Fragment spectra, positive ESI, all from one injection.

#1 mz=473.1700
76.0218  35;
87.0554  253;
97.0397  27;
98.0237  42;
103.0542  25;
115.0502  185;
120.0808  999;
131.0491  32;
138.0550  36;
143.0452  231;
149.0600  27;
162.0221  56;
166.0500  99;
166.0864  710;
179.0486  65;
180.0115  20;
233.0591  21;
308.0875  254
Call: Low-mass fragments fit 143.0452 C5H7N2O3+, 120.0808 C8H10N+, 115.0502 C4H7N2O2+, 87.0554 C3H7N2O+. Ranked ion formulas (unconfirmed): C19H29N4O8S+ (score 0.13, explains 100%). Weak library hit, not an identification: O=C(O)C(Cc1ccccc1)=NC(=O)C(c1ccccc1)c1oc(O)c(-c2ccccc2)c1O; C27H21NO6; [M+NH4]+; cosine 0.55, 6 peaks. Elutes at 33 s.

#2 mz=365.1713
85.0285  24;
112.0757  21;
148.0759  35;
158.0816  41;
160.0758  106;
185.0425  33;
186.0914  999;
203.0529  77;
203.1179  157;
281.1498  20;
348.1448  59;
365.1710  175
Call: Tentative composition C18H25N2O6+. Confidence 0.80. Elutes at 34 s.
Possible structures for C18H21NO6 [M+NH4]+ (probability): 0.11 2-(2-anilinophenoxy)-6-(hydroxymethyl)oxane-3,4,5-triol, OCC1OC(Oc2ccccc2Nc2ccccc2)C(O)C(O)C1O; 0.89 none of these
Annotated peaks: 158.0816 C7H12NO3+; 160.0758 C10H10NO+; 186.0914 C12H12NO+ (loss of C6H13NO5); 203.1179 C12H15N2O+ (loss of C6H10O5); 348.1448 C18H22NO6+ (loss of NH3); 365.1710 C18H25N2O6+ (precursor)

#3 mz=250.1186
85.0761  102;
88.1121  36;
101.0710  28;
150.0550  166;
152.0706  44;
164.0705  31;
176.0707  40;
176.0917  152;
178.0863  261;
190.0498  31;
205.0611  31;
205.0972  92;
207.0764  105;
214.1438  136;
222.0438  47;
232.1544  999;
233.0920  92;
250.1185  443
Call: Likely formula C12H15N3O3 ([M+H]+, ion C12H16N3O3+). Some main peaks are unassigned, so the spectrum may be mixed. Elutes at 34 s.

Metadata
Organism: Zea mays
Acquired on: Q-Exactive
Preparation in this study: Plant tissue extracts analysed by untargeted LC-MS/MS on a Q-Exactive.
Sample metadata: time: time point T4; material: sprout; treatment: uninoculated control
Project: Corn Time Laps II
